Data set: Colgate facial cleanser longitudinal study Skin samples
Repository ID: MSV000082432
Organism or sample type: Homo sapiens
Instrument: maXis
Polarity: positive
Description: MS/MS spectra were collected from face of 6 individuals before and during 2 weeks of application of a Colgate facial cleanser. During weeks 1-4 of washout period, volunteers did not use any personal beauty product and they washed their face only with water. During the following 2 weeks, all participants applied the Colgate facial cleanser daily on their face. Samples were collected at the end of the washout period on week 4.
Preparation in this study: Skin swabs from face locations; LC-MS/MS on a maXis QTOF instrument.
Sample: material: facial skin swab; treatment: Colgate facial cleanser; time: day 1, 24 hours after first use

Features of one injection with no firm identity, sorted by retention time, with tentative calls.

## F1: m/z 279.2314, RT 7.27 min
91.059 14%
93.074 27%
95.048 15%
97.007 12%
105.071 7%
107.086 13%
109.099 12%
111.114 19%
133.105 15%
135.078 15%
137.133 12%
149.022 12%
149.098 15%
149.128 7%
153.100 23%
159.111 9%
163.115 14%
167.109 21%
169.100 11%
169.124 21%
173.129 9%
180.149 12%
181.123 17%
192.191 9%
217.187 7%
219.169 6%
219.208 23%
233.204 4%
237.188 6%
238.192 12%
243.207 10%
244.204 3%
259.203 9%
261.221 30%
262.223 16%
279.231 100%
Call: Tentatively the lipid FA 18:3 (C18H30O2, [M+H]+).

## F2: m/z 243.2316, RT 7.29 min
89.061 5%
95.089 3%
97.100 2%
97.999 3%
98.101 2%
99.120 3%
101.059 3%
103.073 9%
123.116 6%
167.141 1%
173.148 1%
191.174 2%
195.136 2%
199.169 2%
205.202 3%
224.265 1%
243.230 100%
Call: The ion is C15H31O2+.

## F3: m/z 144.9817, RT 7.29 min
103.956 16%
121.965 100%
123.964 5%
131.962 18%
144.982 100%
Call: Best ion formula, uncertain: C5H2N2NaS+. This scan alone may not settle the call. Much of the strong signal is not assigned to this ion.

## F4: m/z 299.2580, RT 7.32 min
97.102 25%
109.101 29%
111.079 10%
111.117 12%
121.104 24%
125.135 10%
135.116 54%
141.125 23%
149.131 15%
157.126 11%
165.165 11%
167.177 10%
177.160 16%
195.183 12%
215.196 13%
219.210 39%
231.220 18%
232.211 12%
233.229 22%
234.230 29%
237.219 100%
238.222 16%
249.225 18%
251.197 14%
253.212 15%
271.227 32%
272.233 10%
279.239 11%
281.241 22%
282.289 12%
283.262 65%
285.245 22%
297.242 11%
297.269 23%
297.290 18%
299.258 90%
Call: The ion is C18H35O3+.

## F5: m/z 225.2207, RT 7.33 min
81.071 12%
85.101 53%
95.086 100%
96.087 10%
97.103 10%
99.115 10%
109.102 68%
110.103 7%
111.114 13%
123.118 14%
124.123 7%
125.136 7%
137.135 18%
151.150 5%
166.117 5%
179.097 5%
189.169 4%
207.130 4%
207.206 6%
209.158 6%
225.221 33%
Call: The ion is C15H29O+. This scan alone may not settle the call.
Ranked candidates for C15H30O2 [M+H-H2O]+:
- Pentadecanoic acid, CCCCCCCCCCCCCCC(=O)O, p=0.18
- 2-hydroxypentadecan-4-one, CCCCCCCCCCCC(=O)CC(C)O, p=0.07
- 1-hydroxypentadecan-4-one, CCCCCCCCCCCC(=O)CCCO, p=0.05
- other, p=0.70
Assigned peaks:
- 81.071 C6H9+
- 85.101 C6H13+
- 95.086 C7H11+
- 109.102 C8H13+
- 123.118 C9H15+
- 225.221 precursor

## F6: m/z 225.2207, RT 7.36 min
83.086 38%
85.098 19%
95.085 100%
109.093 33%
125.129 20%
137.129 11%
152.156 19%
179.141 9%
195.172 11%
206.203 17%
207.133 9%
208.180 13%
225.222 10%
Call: Ion C15H29O+, likely [M+H]+ of C15H28O; structure open.
Ranked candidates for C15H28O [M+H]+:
- Cyclopentadecanone, O=C1CCCCCCCCCCCCCC1, p=0.17
- Artemisinol, CC1CCC2C(C)CCC(C(C)CO)C2C1, p=0.10
- other, p=0.73
Assigned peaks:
- 83.086 C6H11+
- 95.085 C7H11+
- 225.222 precursor

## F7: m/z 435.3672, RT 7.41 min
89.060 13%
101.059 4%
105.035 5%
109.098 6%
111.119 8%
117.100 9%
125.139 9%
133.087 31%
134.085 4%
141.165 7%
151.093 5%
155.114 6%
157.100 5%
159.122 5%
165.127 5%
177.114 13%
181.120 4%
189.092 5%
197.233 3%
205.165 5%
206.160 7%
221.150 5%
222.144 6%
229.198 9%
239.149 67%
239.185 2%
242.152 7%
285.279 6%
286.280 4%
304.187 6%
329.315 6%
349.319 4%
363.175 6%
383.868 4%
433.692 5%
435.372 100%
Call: By mass alone: 141.165 C10H21+, 89.060 C4H9O2+. Often a marker: 89.060 (polyethylene glycol unit); isomers are possible. Formula: undetermined. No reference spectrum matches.

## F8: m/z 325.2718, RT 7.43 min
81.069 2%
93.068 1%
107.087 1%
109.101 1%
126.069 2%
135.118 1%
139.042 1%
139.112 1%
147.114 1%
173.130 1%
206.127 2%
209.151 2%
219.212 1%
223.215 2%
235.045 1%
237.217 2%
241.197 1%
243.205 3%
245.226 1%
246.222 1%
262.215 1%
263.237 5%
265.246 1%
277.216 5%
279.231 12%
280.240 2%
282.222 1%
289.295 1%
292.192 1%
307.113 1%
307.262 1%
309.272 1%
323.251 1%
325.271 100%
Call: Best ion formula, uncertain: C20H37O3+.
Assigned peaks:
- 81.069 C6H9+
- 109.101 C8H13+
- 135.118 C10H15+
- 139.112 C9H15O+
- 245.226 C18H29+ (loss of C2H8O3)
- 263.237 C18H31O+ (loss of C2H6O2)
- 277.216 C18H29O2+ (loss of C2H8O)
- 279.231 C18H31O2+ (loss of C2H6O)
- 307.262 C20H35O2+ (loss of H2O)
- 325.271 precursor

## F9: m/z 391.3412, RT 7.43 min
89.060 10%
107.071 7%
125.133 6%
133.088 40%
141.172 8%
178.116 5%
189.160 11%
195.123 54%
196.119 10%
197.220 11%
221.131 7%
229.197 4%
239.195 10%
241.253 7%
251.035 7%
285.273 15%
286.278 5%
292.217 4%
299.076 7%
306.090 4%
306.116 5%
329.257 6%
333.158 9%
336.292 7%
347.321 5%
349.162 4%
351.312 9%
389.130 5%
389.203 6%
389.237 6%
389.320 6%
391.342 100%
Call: Ion C22H47O5+, likely [M+H]+ of C22H46O5; structure open.

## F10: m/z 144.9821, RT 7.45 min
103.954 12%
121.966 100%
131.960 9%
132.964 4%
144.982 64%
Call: Reads as inorganic or metal-containing ion.

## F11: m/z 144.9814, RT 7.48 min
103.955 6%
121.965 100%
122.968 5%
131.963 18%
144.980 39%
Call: Reads as inorganic or metal-containing ion.

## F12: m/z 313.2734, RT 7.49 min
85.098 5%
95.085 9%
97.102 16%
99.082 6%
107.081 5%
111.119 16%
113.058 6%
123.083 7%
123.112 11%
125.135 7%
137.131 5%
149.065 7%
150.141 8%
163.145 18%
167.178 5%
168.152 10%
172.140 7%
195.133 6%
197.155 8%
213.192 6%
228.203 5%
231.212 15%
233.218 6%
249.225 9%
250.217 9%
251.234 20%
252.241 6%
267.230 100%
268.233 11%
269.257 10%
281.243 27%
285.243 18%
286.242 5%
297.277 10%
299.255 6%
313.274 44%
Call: Best ion formula, uncertain: C19H37O3+.
Assigned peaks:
- 95.085 C7H11+
- 167.178 C12H23+
- 197.155 C12H21O2+
- 231.212 C17H27+ (loss of C2H10O3)
- 267.230 C17H31O2+ (loss of C2H6O)
- 285.243 C17H33O3+ (loss of C2H4)
- 313.274 precursor

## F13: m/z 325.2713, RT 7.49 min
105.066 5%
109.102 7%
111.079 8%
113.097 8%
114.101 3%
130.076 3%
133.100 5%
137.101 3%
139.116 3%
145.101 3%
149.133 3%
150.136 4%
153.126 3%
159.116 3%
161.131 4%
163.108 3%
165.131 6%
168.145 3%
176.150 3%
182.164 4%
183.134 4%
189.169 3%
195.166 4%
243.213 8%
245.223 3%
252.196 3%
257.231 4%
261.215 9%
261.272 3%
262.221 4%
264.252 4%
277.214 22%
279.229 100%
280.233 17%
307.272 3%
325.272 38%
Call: The ion is C20H37O3+. This scan alone may not settle the call.
Assigned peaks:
- 109.102 C8H13+
- 113.097 C7H13O+
- 133.100 C10H13+
- 161.131 C12H17+
- 277.214 C18H29O2+ (loss of C2H8O)
- 279.229 C18H31O2+ (loss of C2H6O)
- 325.272 precursor

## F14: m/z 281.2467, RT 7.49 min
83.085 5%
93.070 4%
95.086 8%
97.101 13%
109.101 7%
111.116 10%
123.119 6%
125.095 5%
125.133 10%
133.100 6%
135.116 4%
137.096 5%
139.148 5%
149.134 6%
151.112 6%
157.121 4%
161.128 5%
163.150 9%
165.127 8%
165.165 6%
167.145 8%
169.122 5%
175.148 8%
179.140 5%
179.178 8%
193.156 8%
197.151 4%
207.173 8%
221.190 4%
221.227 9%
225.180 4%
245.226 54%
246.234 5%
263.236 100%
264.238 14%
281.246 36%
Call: Ion C18H33O2+, likely [M+H]+ of C18H32O2; structure open. Likely class: Fatty Acyls.
Assigned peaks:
- 83.085 C6H11+
- 95.086 C7H11+
- 97.101 C7H13+
- 109.101 C8H13+
- 111.116 C8H15+
- 125.095 C8H13O+
- 125.133 C9H17+
- 133.100 C10H13+
- 137.096 C9H13O+
- 139.148 C10H19+
- 151.112 C10H15O+
- 157.121 C9H17O2+
- 165.127 C11H17O+
- 169.122 C10H17O2+
- 179.178 C13H23+
- 207.173 C14H23O+ (loss of C4H10O)
- 221.227 C16H29+ (loss of C2H4O2)
- 245.226 C18H29+ (loss of 2 H2O)
- 263.236 C18H31O+ (loss of H2O)
- 281.246 precursor

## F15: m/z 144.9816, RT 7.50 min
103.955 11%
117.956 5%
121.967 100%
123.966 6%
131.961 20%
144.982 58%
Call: Reads as inorganic or metal-containing ion.

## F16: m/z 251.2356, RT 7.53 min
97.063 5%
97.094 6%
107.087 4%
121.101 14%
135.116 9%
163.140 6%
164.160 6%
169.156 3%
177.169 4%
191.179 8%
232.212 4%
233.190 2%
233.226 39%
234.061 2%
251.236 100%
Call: Ion C17H31O+, likely [M+H]+ of C17H30O; structure open.
Assigned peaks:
- 97.063 C6H9O+
- 107.087 C8H11+
- 121.101 C9H13+
- 135.116 C10H15+
- 191.179 C14H23+ (loss of C3H8O)
- 233.226 C17H29+ (loss of H2O)
- 251.236 precursor
